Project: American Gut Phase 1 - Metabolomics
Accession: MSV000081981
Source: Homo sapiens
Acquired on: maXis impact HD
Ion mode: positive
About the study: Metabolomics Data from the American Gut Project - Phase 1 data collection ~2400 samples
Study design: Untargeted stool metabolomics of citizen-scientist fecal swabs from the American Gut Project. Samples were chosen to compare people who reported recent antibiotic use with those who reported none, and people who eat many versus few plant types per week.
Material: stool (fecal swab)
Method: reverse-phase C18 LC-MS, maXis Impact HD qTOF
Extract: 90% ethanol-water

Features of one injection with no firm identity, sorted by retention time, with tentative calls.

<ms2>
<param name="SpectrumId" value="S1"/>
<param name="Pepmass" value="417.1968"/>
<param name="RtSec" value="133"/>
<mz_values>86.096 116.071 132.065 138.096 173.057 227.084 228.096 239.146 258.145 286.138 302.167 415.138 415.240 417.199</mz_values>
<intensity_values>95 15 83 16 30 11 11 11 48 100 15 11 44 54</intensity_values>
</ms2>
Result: Ion C17H29N4O8+, likely [M+H]+ of C17H28N4O8; structure open. This scan alone may not settle the call.
Candidates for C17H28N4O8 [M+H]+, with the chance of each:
  CCC(C)C(NC(=O)C(CC(=O)O)NC(=O)CN)C(=O)N1CC(O)CC1C(=O)O (in silico), p=0.07
  CC(C)CC(NC(=O)CNC(=O)C(N)CC(=O)O)C(=O)N1CC(O)CC1C(=O)O (in silico), p=0.06
  CCC(C)C(NC(=O)CNC(=O)C(N)CC(=O)O)C(=O)N1CC(O)CC1C(=O)O (in silico), p=0.04
  not listed, p=0.83
Peak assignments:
  86.096 = C5H12N+
  116.071 = C5H10NO2+
  132.065 = C5H10NO3+
  258.145 = C11H20N3O4+
  417.199 = precursor

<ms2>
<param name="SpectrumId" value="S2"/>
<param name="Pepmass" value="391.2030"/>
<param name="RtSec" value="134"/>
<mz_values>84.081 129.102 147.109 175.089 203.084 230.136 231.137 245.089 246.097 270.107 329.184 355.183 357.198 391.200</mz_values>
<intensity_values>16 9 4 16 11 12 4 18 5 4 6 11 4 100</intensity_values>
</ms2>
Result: Neutral losses: 2 H2O to 355.183. Small ions: 84.081 C5H10N+. Often a marker: 84.081 (lysine or pipecolate immonium); isomers are possible. Formula: undetermined. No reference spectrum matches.

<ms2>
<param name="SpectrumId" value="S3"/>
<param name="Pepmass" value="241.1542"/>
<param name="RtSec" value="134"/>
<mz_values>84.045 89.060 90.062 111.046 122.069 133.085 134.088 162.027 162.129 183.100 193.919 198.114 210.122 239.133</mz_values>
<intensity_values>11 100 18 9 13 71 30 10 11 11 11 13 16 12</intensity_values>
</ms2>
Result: Tentative composition C12H21N2O3+.
Peak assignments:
  84.045 = C4H6NO+
  162.129 = C11H16N+ (CH5NO3 lost)

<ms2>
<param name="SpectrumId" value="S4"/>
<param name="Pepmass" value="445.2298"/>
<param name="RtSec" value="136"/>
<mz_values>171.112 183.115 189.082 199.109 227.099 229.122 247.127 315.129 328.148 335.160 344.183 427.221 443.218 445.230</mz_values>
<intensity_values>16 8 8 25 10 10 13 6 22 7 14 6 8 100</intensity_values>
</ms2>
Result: Neutral losses: H2O to 427.221. Formula: undetermined. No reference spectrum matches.

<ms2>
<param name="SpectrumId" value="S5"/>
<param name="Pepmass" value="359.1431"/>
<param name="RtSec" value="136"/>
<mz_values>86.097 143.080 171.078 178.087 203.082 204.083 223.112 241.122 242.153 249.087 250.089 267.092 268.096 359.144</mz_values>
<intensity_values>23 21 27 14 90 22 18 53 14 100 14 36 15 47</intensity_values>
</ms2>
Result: Tentative composition C15H23N2O8+. This scan alone may not settle the call.

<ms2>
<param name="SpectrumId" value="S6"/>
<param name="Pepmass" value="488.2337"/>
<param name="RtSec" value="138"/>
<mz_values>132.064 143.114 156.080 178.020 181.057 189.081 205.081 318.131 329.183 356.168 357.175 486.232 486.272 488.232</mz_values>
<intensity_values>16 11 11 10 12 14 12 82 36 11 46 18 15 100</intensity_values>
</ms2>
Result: Ion C24H34N5O4S+, likely [M+H]+ of C24H33N5O4S; structure open.
Candidates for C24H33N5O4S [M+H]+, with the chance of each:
  Cc1ncsc1-c1ccc(CNC(=O)C2CC(O)CN2C(=O)C(NC(=O)CN)C(C)(C)C)cc1, p=0.39
  not listed, p=0.61
Peak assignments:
  178.020 = C8H6N2OS+•
  189.081 = C6H13N4OS+
  318.131 = C21H20NS+
  329.183 = C20H27NOS+•
  356.168 = C21H26NO2S+
  357.175 = C19H25N4OS+
  488.232 = precursor

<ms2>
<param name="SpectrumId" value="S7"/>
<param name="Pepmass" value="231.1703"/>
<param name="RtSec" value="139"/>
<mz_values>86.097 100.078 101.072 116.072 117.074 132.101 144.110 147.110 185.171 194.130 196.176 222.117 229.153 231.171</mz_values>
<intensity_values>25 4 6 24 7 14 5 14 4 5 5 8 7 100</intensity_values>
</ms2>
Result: Ion C11H23N2O3+, likely [M+H]+ of C11H22N2O3; structure open.

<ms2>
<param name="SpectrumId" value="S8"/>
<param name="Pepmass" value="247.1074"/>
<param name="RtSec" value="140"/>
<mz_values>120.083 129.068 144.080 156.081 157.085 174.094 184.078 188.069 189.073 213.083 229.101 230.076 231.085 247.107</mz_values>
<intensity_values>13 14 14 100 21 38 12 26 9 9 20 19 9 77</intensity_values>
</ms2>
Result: The ion is C13H15N2O3+. This scan alone may not settle the call.

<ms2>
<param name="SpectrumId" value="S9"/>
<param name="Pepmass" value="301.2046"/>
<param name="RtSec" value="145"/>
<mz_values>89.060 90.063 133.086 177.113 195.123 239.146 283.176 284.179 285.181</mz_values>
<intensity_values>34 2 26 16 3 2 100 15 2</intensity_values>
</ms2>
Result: Small ions: 89.060 C4H9O2+. Often a marker: 89.060 (polyethylene glycol unit); isomers are possible. Formula: undetermined. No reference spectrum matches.

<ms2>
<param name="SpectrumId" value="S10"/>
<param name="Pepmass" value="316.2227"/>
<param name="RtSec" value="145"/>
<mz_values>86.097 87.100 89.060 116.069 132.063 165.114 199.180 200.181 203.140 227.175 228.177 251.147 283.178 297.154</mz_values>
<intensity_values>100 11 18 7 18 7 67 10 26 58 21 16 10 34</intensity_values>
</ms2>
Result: Ion C15H30N3O4+, likely [M+H]+ of C15H29N3O4; structure open.
Candidates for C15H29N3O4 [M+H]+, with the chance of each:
  Leu-Leu-Ala, CC(C)CC(N)C(=O)NC(CC(C)C)C(=O)NC(C)C(=O)O, p=0.22
  Ile-Leu-Ala, CCC(C)C(N)C(=O)NC(CC(C)C)C(=O)NC(C)C(=O)O, p=0.12
  Leu-Ile-Ala, CCC(C)C(NC(=O)C(N)CC(C)C)C(=O)NC(C)C(=O)O, p=0.09
  Ile-Ile-Ala, CCC(C)C(N)C(=O)NC(C(=O)NC(C)C(=O)O)C(C)CC, p=0.08
  Leu-Ala-Leu, CC(C)CC(N)C(=O)NC(C)C(=O)NC(CC(C)C)C(=O)O, p=0.04
  not listed, p=0.45
Peak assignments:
  86.097 = C5H12N+
  203.140 = C9H19N2O3+
  227.175 = C12H23N2O2+ (C3H7NO2 lost)

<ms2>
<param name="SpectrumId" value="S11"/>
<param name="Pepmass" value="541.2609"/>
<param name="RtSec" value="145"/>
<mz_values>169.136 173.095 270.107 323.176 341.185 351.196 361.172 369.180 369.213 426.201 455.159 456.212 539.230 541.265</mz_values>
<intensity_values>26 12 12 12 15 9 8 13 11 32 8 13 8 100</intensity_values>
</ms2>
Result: Ion C23H37N6O9+, likely [M+H]+ of C23H36N6O9; structure open. Class: Polypeptides. This scan alone may not settle the call.
Peak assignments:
  173.095 = C10H11N3+•
  323.176 = C20H23N2O2+
  351.196 = C21H25N3O2+•
  361.172 = C14H25N4O7+
  369.180 = C21H25N2O4+
  541.265 = precursor

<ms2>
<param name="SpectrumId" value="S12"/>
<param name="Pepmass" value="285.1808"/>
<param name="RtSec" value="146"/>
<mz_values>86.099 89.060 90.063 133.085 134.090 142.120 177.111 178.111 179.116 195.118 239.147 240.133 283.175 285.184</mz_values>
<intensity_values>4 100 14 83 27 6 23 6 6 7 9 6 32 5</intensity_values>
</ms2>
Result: Tentative composition C14H25N2O4+. Another ion of the same compound would help confirm this.

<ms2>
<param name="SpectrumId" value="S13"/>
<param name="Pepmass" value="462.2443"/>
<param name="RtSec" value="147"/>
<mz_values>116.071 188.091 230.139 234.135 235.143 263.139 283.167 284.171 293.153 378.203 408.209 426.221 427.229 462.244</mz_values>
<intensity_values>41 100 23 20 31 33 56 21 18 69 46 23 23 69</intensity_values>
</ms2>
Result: Ion C20H36N3O9+, likely [M+H]+ of C20H35N3O9; structure open.
Candidates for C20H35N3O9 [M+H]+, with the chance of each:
  CC(C)CC(NC(=O)C(C)NCC(=O)C(O)C(O)C(O)CO)C(=O)N1CCCC1C(=O)O (in silico), p=0.11
  CCC(C)C(NC(=O)C(C)NCC(=O)C(O)C(O)C(O)CO)C(=O)N1CCCC1C(=O)O (in silico), p=0.04
  not listed, p=0.85
Peak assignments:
  116.071 = C5H10NO2+
  188.091 = C8H14NO4+
  230.139 = C11H20NO4+
  234.135 = C10H20NO5+
  283.167 = C14H23N2O4+
  378.203 = C19H28N3O5+ (CH8O4 lost)
  462.244 = precursor

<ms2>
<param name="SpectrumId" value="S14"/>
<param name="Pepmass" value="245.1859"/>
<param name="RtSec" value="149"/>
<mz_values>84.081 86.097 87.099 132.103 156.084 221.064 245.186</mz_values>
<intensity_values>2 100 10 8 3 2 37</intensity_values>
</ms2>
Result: [M+H]+ of C12H24N2O3; a weak lead is Leucylleucine, CC(C)CC(N)C(=O)NC(CC(C)C)C(=O)O or something close to it. Class: Carboxylic acids and derivatives. This scan alone may not settle the call.
Candidates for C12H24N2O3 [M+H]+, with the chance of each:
  Leucylleucine, CC(C)CC(N)C(=O)NC(CC(C)C)C(=O)O, p=0.24
  H-Leu-Ile-OH, CCC(C)C(NC(=O)C(N)CC(C)C)C(=O)O, p=0.06
  2-[[(2S)-2-amino-4-methylpentanoyl]amino]hexanoic acid, CCCCC(NC(=O)C(N)CC(C)C)C(=O)O, p=0.05
  H-Ile-Leu-OH, CCC(C)C(N)C(=O)NC(CC(C)C)C(=O)O, p=0.03
  not listed, p=0.62
Peak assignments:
  86.097 = C5H12N+
  132.103 = C6H14NO2+
  245.186 = precursor

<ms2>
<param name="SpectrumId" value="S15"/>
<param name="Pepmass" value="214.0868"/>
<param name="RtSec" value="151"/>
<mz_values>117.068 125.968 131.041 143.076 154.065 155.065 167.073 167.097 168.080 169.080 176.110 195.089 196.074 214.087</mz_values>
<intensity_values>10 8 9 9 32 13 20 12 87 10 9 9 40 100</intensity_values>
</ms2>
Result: Ion C13H12NO2+, likely [M+H]+ of C13H11NO2; structure open.
Candidates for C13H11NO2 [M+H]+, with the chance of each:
  N-phenylanthranilic acid, O=C(O)c1ccccc1Nc1ccccc1, p=0.09
  2-(2-pyridin-2-ylphenyl)acetic acid, O=C(O)Cc1ccccc1-c1ccccn1, p=0.03
  not listed, p=0.88
Peak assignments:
  154.065 = C11H8N+ (C2H4O2 lost)
  167.073 = C12H9N+•
  168.080 = C12H10N+ (CH2O2 lost)
  214.087 = precursor

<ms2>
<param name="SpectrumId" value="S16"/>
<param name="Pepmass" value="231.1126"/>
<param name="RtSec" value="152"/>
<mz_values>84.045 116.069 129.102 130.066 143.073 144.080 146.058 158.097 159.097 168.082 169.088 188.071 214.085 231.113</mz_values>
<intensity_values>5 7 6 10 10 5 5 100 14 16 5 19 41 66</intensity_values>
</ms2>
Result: [M+H]+ of C13H14N2O2, probably Tetrahydroharman-3-carboxylic acid, CC1NC(C(=O)O)Cc2c1[nH]c1ccccc21. Class: Harmala alkaloids. This scan alone may not settle the call.
Candidates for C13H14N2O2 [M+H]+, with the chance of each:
  Tetrahydroharman-3-carboxylic acid, CC1NC(C(=O)O)Cc2c1[nH]c1ccccc21, p=0.77
  not listed, p=0.23
Peak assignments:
  84.045 = C4H6NO+
  130.066 = C9H8N+ indolylmethyl (quinolinium)
  158.097 = C11H12N+ (C2H3NO2 lost)
  188.071 = C11H10NO2+ (C2H5N lost)
  231.113 = precursor

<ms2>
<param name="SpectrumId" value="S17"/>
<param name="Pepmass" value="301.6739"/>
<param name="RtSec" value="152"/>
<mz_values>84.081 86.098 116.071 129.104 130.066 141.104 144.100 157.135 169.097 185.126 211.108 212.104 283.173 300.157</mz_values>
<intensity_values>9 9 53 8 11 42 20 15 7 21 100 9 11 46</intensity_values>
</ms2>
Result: Small ions: 84.081 C5H10N+. Formula: undetermined. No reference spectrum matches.

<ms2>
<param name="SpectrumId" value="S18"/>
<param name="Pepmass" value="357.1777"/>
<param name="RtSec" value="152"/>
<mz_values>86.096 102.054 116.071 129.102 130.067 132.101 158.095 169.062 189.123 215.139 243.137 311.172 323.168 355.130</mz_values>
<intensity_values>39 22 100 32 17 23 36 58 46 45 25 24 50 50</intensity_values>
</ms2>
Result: Ion C15H25N4O6+, likely [M+H]+ of C15H24N4O6; structure open. This scan alone may not settle the call.
Peak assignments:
  86.096 = C5H12N+
  116.071 = C5H10NO2+
  129.102 = C6H13N2O+
  169.062 = C7H9N2O3+
  189.123 = C8H17N2O3+
  215.139 = C10H19N2O3+
  243.137 = C14H17N3O+•
  311.172 = C14H23N4O4+ (CH2O2 lost)

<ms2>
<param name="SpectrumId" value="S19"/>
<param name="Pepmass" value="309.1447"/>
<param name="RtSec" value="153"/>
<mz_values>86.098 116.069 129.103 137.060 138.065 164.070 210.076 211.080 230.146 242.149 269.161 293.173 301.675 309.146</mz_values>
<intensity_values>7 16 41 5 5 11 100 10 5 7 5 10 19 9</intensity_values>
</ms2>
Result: Ion C15H21N2O5+, likely [M+H]+ of C15H20N2O5; structure open.
Peak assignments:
  129.103 = C6H13N2O+
  137.060 = C8H9O2+
  164.070 = C9H10NO2+
  210.076 = C10H12NO4+ (C5H9NO lost)
  309.146 = precursor

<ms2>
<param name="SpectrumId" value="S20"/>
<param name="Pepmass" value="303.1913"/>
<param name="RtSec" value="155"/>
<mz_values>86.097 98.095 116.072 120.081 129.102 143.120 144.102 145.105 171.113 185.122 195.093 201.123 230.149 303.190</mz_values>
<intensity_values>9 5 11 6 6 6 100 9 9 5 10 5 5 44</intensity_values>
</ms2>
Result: Tentative composition C14H27N2O5+. Class: Carboxylic acids and derivatives.
Peak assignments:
  86.097 = C5H12N+
  116.072 = C5H10NO2+
  120.081 = C8H10N+
  129.102 = C6H13N2O+
  144.102 = C7H14NO2+
  171.113 = C8H15N2O2+
  201.123 = C9H17N2O3+
  303.190 = precursor

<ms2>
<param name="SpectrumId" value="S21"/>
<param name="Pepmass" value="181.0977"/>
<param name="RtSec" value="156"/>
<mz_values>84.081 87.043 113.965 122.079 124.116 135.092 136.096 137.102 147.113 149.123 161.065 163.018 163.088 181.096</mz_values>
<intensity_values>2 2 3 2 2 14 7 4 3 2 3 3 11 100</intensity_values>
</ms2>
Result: Tentative composition C9H13N2O2+.

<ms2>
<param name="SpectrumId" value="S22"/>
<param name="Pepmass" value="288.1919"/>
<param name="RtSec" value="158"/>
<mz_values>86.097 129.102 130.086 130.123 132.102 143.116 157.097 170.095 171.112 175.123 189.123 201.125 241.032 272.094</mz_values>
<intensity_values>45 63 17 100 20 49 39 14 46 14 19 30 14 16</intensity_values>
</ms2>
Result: Ion C13H26N3O4+, likely [M+H]+ of C13H25N3O4; structure open. This scan alone may not settle the call.
Candidates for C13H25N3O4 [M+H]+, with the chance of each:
  Gly-Leu-Val, CC(C)CC(NC(=O)CN)C(=O)NC(C(=O)O)C(C)C, p=0.11
  Gly-Ile-Val, CCC(C)C(NC(=O)CN)C(=O)NC(C(=O)O)C(C)C, p=0.09
  Val-Gly-Ile, CCC(C)C(NC(=O)CNC(=O)C(N)C(C)C)C(=O)O, p=0.06
  Gly-Val-Ile, CCC(C)C(NC(=O)C(NC(=O)CN)C(C)C)C(=O)O, p=0.06
  Leu-Gly-Val, CC(C)CC(N)C(=O)NCC(=O)NC(C(=O)O)C(C)C, p=0.04
  not listed, p=0.64
Peak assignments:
  86.097 = C5H12N+
  129.102 = C6H13N2O+
  130.086 = C6H12NO2+
  130.123 = C7H16NO+
  132.102 = C6H14NO2+
  157.097 = C7H13N2O2+
  171.112 = C8H15N2O2+
  175.123 = C11H15N2+
  189.123 = C8H17N2O3+ (C5H9NO lost)
  201.125 = C12H15N3+•

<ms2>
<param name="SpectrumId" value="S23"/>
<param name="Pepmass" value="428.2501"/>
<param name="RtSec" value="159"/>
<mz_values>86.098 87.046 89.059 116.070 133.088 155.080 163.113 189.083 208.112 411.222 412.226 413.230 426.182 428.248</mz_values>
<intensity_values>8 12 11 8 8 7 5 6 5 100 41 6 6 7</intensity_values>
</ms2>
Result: Tentative composition C19H34N5O6+. This scan alone may not settle the call.

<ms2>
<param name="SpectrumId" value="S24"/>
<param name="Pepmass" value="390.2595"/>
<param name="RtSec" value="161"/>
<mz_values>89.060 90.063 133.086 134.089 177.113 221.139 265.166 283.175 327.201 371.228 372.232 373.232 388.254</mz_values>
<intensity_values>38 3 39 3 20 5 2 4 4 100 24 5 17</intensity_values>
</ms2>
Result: Small ions: 133.086 C6H13O3+, 89.060 C4H9O2+. Often a marker: 133.086 (polyethylene glycol unit), 89.060 (polyethylene glycol unit); isomers are possible. Formula: undetermined. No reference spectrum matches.

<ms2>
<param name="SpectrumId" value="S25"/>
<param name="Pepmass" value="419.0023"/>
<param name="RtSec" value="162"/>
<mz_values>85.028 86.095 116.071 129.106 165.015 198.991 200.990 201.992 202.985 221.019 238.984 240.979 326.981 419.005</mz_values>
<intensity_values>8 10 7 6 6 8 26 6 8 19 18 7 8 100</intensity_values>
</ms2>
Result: Small ions: 116.071 C5H10NO2+, 85.028 C4H5O2+. Formula: undetermined. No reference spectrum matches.

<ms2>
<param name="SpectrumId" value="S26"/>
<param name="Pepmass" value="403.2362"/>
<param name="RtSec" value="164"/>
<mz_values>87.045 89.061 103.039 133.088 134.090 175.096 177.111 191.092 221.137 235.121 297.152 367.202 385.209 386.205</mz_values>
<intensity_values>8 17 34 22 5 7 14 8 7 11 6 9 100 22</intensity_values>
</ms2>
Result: Reads as magnesium adduct ion (MgC14H36N4O6Na+).

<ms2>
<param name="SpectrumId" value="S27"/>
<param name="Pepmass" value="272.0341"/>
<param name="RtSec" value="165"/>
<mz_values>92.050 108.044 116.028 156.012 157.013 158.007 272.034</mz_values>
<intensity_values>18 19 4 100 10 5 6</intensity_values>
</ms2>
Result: Tentatively sulfamethizole, Cc1nnc(NS(=O)(=O)c2ccc(N)cc2)s1 (C9H10N4O2S2, [M+H]+). What was isolated is the M+1 isotope of that ion.

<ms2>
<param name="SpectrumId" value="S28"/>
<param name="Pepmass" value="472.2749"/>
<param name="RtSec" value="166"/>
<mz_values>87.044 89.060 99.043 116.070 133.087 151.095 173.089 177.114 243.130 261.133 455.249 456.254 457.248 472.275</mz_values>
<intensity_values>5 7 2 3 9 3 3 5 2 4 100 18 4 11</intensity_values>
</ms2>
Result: Ion C20H42NO11+, likely [M+NH4]+ of C20H38O11; structure open.
Peak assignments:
  87.044 = C4H7O2+
  89.060 = C4H9O2+
  133.087 = C6H13O3+
  455.249 = C20H39O11+ (NH3 lost)
  472.275 = precursor

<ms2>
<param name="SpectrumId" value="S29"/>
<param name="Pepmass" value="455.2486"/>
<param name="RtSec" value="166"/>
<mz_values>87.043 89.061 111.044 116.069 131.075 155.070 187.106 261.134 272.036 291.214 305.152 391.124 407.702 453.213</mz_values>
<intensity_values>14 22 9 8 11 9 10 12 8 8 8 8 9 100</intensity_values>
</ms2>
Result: Tentative composition C20H39O11+. This scan alone may not settle the call.
